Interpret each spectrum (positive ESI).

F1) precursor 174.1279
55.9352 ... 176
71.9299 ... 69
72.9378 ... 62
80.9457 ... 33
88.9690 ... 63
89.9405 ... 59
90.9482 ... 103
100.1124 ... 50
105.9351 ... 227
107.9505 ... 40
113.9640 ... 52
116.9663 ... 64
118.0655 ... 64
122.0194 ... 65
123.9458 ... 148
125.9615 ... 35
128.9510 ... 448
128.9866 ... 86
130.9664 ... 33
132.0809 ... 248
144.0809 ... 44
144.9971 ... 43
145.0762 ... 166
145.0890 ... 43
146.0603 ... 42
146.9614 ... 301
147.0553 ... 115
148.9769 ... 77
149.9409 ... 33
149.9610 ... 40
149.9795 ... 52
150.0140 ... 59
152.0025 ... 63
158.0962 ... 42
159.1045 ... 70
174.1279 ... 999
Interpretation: Ion formula probably C12H16N+. Elutes at 167 s.

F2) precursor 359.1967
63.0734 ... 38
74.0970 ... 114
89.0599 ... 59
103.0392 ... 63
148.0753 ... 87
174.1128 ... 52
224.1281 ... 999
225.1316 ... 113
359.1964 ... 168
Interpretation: Ion formula probably C20H27N2O4+. Elutes at 170 s.
Annotated peaks: 74.0970 C4H12N+ | 103.0392 C4H7O3+ | 148.0753 C9H10NO+ | 174.1128 C8H16NO3+ | 224.1281 C12H18NO3+ | 359.1964 precursor

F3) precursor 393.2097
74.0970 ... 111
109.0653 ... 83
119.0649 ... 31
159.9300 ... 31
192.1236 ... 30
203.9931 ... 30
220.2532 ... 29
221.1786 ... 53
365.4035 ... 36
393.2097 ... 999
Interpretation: Composition C16H34NaO9+; not identified further. This ion alone may not settle the call. Elutes at 171 s.

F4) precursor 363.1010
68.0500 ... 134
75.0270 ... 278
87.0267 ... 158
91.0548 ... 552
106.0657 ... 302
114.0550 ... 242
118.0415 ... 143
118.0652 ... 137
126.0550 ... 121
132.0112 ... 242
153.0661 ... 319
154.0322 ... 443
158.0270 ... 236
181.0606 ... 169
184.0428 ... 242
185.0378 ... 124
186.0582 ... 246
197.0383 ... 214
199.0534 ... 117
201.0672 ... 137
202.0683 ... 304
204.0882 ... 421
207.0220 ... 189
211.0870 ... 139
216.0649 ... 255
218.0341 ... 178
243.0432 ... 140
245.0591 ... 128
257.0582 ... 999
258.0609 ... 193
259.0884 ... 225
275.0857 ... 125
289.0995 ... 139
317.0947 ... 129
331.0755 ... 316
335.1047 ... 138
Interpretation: Likely formula C17H18N2O5S ([M+H]+, ion C17H19N2O5S+). Elutes at 178 s.
Annotated peaks: 68.0500 C4H6N+ | 75.0270 C3H7S+ | 87.0267 C4H7S+ | 91.0548 C7H7+ | 106.0657 C7H8N+ | 114.0550 C5H8NO2+ | 118.0415 C8H6O+• | 118.0652 C8H8N+ | 126.0550 C6H8NO2+ | 132.0112 C4H6NO2S+ | 153.0661 C7H9N2O2+ | 154.0322 C7H8NOS+ | 158.0270 C6H8NO2S+ | 181.0606 C8H9N2O3+ | 184.0428 C8H10NO2S+ | 185.0378 C7H9N2O2S+ | 186.0582 C8H12NO2S+ | 199.0534 C8H11N2O2S+ | 201.0672 C11H9N2O2+ | 202.0683 C12H12NS+ | 207.0220 C9H7N2O2S+ | 211.0870 C13H11N2O+ | 216.0649 C12H10NO3+ | 243.0432 C9H11N2O4S+ | 245.0591 C9H13N2O4S+ | 275.0857 C14H15N2O2S+ loss of C3H4O3 | 331.0755 C16H15N2O4S+ loss of CH4O

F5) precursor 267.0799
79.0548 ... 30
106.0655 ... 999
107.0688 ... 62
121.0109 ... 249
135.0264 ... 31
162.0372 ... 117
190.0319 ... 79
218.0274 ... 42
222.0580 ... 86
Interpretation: Likely formula C12H14N2O3S ([M+H]+, ion C12H15N2O3S+). Likely class: Carboxylic acids and derivatives. Elutes at 179 s.
Annotated peaks: 106.0655 C7H8N+ | 121.0109 C7H5S+ | 162.0372 C9H8NS+ | 190.0319 C10H8NOS+ loss of C2H7NO2 | 218.0274 C11H8NO2S+ loss of CH7NO | 222.0580 C11H12NO2S+ loss of CH3NO

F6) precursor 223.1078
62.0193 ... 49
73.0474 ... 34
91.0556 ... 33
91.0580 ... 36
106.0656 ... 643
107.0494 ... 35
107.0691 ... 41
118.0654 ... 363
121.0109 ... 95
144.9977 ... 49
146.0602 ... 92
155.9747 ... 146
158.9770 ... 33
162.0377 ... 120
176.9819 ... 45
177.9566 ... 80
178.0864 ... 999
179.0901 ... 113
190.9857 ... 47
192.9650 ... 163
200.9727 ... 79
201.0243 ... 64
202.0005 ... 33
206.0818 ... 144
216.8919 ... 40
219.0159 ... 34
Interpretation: Likely formula C11H14N2O3 ([M+H]+, ion C11H15N2O3+). A better scan would help confirm this. Elutes at 180 s.
Annotated peaks: 106.0656 C7H8N+ | 118.0654 C8H8N+ | 146.0602 C9H8NO+ loss of C2H7NO2 | 178.0864 C10H12NO2+ loss of CH3NO | 206.0818 C11H12NO3+ loss of NH3

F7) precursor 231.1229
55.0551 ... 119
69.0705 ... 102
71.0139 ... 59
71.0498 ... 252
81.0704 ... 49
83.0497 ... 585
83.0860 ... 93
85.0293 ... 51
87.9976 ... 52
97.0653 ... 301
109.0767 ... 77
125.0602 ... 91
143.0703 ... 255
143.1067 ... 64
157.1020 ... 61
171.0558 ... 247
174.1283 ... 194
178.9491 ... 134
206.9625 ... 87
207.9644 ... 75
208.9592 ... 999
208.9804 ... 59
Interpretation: Composition C11H19O5+; not identified further. A better scan would help confirm this. Elutes at 208 s.
Annotated peaks: 55.0551 C4H7+ | 69.0705 C5H9+ | 71.0139 C3H3O2+ | 71.0498 C4H7O+ | 81.0704 C6H9+ | 83.0497 C5H7O+ | 83.0860 C6H11+ | 85.0293 C4H5O2+ | 97.0653 C6H9O+ | 125.0602 C7H9O2+ | 143.0703 C7H11O3+ loss of C4H8O2 | 143.1067 C8H15O2+ loss of C3H4O3

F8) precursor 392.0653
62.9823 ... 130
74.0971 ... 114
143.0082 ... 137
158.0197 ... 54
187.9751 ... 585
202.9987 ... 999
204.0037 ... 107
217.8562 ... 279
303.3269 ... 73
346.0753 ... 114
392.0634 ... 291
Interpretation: Unknown. Elutes at 209 s.

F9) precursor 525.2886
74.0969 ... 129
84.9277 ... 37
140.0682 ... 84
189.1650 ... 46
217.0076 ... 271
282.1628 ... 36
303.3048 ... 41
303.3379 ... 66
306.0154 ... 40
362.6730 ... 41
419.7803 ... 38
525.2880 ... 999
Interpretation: Composition C22H46NaO12+; not identified further. This ion alone may not settle the call. Elutes at 214 s.

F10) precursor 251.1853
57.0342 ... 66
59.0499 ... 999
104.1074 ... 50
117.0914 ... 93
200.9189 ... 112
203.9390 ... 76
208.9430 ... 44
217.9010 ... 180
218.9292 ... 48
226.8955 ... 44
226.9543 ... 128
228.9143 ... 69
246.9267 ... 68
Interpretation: Tentatively Tetrapropylene glycol, CC(O)COC(C)COC(C)COC(C)CO (C12H26O5, [M+H]+). Elutes at 223 s.
Annotated peaks: 57.0342 C3H5O+ | 59.0499 C3H7O+ | 117.0914 C6H13O2+
Chance of each structure for C12H26O5 [M+H]+: 0.66 Tetrapropylene glycol, CC(O)COC(C)COC(C)COC(C)CO | 0.04 CC(O)COC(C)COCC(C)OCC(C)O | 0.30 other

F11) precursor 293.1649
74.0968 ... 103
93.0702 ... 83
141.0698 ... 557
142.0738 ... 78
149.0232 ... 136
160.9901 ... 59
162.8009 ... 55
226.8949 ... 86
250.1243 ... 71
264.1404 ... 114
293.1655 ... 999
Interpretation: Ion formula probably C19H21N2O+. Elutes at 224 s.
Annotated peaks: 74.0968 C4H12N+ | 93.0702 C7H9+ | 141.0698 C11H9+ | 293.1655 precursor

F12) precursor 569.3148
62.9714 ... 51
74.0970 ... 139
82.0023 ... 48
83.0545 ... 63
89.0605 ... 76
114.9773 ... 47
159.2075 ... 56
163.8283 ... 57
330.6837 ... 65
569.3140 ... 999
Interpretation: Composition C24H50NaO13+; not identified further. This ion alone may not settle the call. Elutes at 225 s.

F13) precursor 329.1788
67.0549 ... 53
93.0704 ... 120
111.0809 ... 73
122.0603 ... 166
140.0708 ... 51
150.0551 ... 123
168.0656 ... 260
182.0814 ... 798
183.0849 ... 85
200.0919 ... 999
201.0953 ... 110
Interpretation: Ion formula probably C16H26NO6+. The selected precursor is its M+1 isotope peak. Elutes at 227 s.

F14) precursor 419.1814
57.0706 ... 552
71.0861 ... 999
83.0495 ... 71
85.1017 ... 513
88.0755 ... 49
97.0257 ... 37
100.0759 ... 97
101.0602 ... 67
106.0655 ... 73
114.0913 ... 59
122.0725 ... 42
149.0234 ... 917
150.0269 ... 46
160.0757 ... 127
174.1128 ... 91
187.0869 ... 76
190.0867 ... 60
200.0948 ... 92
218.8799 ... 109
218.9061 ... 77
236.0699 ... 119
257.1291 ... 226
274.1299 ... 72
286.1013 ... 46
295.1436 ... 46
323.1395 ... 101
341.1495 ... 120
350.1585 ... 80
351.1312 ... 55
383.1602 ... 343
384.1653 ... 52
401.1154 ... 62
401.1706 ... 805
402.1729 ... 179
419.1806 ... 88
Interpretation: Composition C21H27N2O7+; not identified further. A better scan would help confirm this. Elutes at 227 s.
Annotated peaks: 57.0706 C4H9+ | 71.0861 C5H11+ | 83.0495 C5H7O+ | 85.1017 C6H13+ | 88.0755 C4H10NO+ | 100.0759 C5H10NO+ | 101.0602 C5H9O2+ | 106.0655 C7H8N+ | 114.0913 C6H12NO+ | 149.0234 C8H5O3+ | 160.0757 C10H10NO+ | 174.1128 C8H16NO3+ | 187.0869 C11H11N2O+ | 190.0867 C11H12NO2+ | 257.1291 C15H17N2O2+ | 274.1299 C12H20NO6+ | 323.1395 C19H19N2O3+ loss of C2H8O4 | 341.1495 C19H21N2O4+ loss of C2H6O3 | 383.1602 C21H23N2O5+ loss of 2 H2O | 401.1706 C21H25N2O6+ loss of H2O | 419.1806 precursor

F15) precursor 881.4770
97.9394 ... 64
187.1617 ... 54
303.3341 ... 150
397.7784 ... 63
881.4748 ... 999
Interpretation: Ion formula probably C43H74KN2O14+. This ion alone may not settle the call. Elutes at 231 s.

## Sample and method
Acquired on: Q Exactive HF
Preparation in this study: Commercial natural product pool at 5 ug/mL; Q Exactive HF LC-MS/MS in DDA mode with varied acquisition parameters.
Material: commercial natural products pool
Dose: 5 ug/mL
Method: DDA, isolation window setting 3
Study: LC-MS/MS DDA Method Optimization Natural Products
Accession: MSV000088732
